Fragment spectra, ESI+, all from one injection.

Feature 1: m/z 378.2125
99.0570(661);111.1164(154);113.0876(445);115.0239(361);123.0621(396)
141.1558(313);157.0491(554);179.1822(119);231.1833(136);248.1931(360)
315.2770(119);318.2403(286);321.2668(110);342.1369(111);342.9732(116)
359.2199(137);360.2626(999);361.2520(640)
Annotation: Ion formula probably C17H32NO8+. A better scan would help confirm this. Retention time: 757 s.

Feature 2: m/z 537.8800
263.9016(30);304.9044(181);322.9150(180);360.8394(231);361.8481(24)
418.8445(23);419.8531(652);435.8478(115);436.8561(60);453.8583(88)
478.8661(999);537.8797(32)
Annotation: Likely inorganic or metal-containing ion. Retention time: 750 s.

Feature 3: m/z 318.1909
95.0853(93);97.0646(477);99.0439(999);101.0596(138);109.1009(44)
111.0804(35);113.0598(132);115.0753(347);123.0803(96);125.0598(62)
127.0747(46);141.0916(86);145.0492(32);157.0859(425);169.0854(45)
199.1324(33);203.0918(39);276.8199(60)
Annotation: C15H28NO6+; most likely C15H24O6 as [M+NH4]+. No structure assigned. Retention time: 733 s.
Candidates for C15H24O6 [M+NH4]+, with the chance of each: CC=COC1C(C2COC(C)(C)O2)OC2OC(C)(C)OC21 (0.11); other (0.89)

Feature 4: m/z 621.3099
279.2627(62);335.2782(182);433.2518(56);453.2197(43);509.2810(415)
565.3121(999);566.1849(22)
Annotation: Composition C33H51O7P2+; not identified further. A better scan would help confirm this. Retention time: 732 s.

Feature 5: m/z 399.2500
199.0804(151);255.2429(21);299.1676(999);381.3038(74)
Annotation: Composition C18H40O7P+; not identified further. A better scan would help confirm this. Much of the strong signal is not assigned to this ion. Retention time: 727 s.

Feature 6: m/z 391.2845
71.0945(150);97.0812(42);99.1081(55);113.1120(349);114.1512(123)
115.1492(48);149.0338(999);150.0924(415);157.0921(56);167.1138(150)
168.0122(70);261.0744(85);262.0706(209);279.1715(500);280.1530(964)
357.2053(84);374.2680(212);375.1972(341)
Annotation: Ion formula probably C24H39O4+. A better scan would help confirm this. Much of the strong signal is not assigned to this ion. Retention time: 730 s.

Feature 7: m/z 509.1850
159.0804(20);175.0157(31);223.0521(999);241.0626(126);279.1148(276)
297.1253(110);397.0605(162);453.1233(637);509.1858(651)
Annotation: Likely metal adduct ion. Retention time: 738 s.

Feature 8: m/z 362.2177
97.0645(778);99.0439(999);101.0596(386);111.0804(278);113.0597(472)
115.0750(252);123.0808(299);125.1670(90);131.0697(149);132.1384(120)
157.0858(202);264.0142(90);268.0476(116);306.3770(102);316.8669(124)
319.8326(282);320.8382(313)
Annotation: C17H32NO7+; most likely C17H28O7 as [M+NH4]+. No structure assigned. Retention time: 722 s.

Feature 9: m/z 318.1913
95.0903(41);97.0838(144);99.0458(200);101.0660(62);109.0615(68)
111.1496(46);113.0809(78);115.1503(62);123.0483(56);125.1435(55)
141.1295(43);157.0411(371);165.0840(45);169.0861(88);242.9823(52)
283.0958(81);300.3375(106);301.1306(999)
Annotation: Composition C15H28NO6+; not identified further. A better scan would help confirm this. Much of the strong signal is not assigned to this ion. Retention time: 717 s.

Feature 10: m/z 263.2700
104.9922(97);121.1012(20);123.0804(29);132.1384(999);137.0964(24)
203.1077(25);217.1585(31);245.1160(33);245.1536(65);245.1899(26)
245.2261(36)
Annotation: Ion formula probably C14H35N2O2+. Retention time: 725 s.

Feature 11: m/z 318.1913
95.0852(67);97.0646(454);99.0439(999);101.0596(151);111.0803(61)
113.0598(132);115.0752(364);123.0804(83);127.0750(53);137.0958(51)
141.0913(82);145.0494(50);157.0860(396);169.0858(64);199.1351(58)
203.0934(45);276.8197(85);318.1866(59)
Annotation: Main product ions: 157.0860 C8H13O3+, 99.0439 C5H7O2+, 97.0646 C6H9O+. C15H28NO6+; most likely C15H24O6 as [M+NH4]+. No structure assigned. Retention time: 717 s.
Candidates for C15H24O6 [M+NH4]+, with the chance of each: CC=COC1C(C2COC(C)(C)O2)OC2OC(C)(C)OC21 (0.11); other (0.89)

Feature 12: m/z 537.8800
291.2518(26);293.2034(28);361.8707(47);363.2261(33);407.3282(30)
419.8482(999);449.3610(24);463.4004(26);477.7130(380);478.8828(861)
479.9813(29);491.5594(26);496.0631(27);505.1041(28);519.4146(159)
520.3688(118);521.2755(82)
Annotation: Likely inorganic or metal-containing ion. A better scan would help confirm this. Retention time: 750 s.

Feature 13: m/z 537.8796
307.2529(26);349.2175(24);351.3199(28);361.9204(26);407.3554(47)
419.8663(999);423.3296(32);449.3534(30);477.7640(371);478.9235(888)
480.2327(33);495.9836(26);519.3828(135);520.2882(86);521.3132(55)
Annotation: Likely inorganic or metal-containing ion. A better scan would help confirm this. Retention time: 722 s.

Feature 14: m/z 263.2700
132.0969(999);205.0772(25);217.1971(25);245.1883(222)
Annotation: Ion formula probably C14H35N2O2+. A better scan would help confirm this. Much of the strong signal is not assigned to this ion. Retention time: 754 s.

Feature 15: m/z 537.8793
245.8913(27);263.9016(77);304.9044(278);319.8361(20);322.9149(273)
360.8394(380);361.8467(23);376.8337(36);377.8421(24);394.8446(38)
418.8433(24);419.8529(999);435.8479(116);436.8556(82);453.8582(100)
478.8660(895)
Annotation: Likely inorganic or metal-containing ion. Retention time: 729 s.

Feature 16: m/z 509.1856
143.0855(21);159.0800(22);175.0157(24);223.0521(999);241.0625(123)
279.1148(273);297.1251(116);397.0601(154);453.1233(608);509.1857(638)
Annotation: Likely metal adduct ion. Retention time: 747 s.

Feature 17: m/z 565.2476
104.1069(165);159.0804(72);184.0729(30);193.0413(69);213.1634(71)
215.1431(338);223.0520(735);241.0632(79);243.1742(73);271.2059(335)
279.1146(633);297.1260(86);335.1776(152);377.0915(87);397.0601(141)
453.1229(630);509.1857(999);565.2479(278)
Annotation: Mass differences fit C4H8 to 509.1857. Ion formula probably C29H43O7P2+. Retention time: 745 s.

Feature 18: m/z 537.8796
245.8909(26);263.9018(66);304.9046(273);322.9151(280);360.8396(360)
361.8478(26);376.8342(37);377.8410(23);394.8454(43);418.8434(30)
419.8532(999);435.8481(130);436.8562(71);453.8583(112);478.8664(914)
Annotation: Likely inorganic or metal-containing ion. Retention time: 721 s.

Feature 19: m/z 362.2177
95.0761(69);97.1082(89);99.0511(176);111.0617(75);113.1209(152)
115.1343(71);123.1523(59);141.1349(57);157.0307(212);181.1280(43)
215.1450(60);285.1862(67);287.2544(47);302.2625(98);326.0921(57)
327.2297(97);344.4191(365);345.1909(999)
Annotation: Mass differences fit NH3 to 345.1909. C17H32NO7+; most likely C17H28O7 as [M+NH4]+. No structure assigned. A better scan would help confirm this. Retention time: 722 s.

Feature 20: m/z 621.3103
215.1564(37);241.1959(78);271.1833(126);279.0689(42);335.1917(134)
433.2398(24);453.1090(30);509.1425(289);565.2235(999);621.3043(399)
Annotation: Composition C33H51O7P2+; not identified further. A better scan would help confirm this. Much of the strong signal is not assigned to this ion. Retention time: 750 s.

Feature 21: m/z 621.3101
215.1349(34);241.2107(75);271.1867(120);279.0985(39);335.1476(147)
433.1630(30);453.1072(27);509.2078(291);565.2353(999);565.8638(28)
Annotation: Composition C33H51O7P2+; not identified further. A better scan would help confirm this. Much of the strong signal is not assigned to this ion. Retention time: 740 s.

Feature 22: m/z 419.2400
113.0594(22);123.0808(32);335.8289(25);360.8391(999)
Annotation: Ion formula probably C22H36NaO6+. A better scan would help confirm this. Much of the strong signal is not assigned to this ion. Retention time: 734 s.

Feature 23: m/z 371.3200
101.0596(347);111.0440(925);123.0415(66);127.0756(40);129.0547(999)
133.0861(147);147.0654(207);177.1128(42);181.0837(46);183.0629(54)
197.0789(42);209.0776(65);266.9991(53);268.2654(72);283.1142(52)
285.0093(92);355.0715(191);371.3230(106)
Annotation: Likely siloxane background ion. A better scan would help confirm this. Retention time: 724 s.

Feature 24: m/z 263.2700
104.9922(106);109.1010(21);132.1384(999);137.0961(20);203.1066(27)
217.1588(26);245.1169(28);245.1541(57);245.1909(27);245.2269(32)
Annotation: Ion formula probably C14H35N2O2+. Retention time: 753 s.

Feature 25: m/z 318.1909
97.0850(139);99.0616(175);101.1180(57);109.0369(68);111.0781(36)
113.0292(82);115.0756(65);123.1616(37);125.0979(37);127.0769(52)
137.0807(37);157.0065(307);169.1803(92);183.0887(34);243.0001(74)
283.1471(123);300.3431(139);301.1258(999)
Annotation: Composition C15H28NO6+; not identified further. A better scan would help confirm this. Much of the strong signal is not assigned to this ion. Retention time: 734 s.

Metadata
Source: Homo sapiens
Acquired on: LTQ Velos ETD
Preparation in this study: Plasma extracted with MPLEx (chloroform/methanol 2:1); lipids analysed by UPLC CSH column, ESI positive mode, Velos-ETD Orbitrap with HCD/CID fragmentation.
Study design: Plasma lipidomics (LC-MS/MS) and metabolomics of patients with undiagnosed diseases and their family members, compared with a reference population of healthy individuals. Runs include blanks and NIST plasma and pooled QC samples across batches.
Material: blood plasma
Method: LC-MS/MS lipidomics, positive mode
Clinical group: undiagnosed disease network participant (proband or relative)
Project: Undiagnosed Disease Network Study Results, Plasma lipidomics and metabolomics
